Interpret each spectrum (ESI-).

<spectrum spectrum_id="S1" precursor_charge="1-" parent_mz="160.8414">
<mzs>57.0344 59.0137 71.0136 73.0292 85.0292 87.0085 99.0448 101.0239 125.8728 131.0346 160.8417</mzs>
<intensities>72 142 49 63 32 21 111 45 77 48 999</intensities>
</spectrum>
No annotation. Eluted at 894 s. Energy setting: 35.

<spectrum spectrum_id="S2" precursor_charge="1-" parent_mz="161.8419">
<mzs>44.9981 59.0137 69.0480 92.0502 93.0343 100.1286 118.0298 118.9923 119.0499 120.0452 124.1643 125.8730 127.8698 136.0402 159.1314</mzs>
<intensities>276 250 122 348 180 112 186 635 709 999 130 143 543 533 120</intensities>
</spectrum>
Unassigned. The spectrum may be mixed. Eluted at 894 s. Energy setting: 35.

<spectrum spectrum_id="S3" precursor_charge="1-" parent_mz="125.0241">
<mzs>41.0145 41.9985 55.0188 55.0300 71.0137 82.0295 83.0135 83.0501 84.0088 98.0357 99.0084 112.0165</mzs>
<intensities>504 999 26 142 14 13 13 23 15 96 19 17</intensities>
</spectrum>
Fragments with one fitting formula: 55.0300 C2H3N2-. The spectrum may be mixed. Eluted at 894 s. Energy setting: 35.

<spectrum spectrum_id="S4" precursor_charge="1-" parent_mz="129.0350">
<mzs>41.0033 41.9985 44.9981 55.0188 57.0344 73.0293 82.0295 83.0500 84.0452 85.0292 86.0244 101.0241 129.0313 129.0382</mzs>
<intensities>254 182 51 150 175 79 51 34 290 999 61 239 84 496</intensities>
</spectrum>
Unknown. Eluted at 894 s. Energy setting: 35.

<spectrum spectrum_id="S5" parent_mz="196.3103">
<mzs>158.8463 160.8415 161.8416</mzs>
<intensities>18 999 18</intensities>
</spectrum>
Likely inorganic or metal-containing ion. Eluted at 894 s. Energy setting: 35.

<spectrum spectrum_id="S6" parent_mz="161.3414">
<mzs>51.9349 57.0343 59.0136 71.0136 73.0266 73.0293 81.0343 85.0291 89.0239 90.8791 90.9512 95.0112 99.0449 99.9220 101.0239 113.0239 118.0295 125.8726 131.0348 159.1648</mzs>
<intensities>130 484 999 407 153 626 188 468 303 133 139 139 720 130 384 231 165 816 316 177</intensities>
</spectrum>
Unassigned. Eluted at 895 s. Energy setting: 35.

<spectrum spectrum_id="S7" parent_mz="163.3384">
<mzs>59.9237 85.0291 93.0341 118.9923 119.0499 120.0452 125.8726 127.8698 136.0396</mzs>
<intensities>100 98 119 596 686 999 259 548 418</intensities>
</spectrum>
No confident match or formula. Eluted at 895 s. Energy setting: 35.

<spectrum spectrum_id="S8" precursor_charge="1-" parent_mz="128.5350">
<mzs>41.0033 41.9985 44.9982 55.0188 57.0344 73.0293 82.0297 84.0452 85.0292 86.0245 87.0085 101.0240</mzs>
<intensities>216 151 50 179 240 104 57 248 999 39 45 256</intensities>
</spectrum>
No confident match or formula. Eluted at 895 s. Energy setting: 35.

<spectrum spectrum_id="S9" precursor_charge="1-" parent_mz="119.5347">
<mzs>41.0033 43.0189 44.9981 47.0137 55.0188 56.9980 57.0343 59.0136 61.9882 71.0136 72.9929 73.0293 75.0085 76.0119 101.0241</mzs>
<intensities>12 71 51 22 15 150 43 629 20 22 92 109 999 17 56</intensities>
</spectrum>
Not annotated. Eluted at 895 s. Energy setting: 35.

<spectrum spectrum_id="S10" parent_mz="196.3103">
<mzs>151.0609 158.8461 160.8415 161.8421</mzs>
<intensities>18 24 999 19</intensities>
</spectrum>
Likely inorganic or metal-containing ion. Eluted at 895 s. Energy setting: 35.

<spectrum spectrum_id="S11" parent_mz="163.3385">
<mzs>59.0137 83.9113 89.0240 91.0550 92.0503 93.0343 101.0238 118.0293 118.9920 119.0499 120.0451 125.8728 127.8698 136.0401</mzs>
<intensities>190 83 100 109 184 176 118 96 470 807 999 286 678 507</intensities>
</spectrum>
Unknown. Eluted at 896 s. Energy setting: 35.

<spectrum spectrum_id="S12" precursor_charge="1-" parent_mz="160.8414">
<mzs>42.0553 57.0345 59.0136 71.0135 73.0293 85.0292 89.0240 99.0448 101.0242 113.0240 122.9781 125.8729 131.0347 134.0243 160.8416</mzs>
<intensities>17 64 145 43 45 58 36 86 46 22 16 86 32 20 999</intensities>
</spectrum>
Not annotated. Eluted at 896 s. Energy setting: 35.

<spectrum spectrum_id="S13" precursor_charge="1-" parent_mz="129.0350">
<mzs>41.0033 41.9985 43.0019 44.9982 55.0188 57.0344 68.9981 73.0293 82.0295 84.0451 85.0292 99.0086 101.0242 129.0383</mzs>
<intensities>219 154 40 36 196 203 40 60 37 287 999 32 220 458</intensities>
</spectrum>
No confident match or formula. Eluted at 896 s. Energy setting: 35.

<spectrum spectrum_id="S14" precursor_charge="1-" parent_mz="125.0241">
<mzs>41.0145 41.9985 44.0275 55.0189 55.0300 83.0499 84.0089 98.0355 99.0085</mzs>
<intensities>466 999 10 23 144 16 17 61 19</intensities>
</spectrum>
Fragments with one fitting formula: 55.0300 C2H3N2-. The spectrum may be mixed. Eluted at 896 s. Energy setting: 35.

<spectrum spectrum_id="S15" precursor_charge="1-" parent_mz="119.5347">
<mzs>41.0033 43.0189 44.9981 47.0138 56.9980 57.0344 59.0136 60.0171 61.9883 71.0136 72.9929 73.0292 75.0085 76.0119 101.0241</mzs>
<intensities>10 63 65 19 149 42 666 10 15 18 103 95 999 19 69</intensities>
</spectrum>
No annotation. Eluted at 896 s. Energy setting: 35.

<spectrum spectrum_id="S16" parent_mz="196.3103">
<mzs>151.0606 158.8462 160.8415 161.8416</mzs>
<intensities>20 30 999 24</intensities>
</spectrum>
Likely inorganic or metal-containing ion. Eluted at 896 s. Energy setting: 35.

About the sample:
Mass spectrometer: Thermo Orbitrap Exploris 480
Run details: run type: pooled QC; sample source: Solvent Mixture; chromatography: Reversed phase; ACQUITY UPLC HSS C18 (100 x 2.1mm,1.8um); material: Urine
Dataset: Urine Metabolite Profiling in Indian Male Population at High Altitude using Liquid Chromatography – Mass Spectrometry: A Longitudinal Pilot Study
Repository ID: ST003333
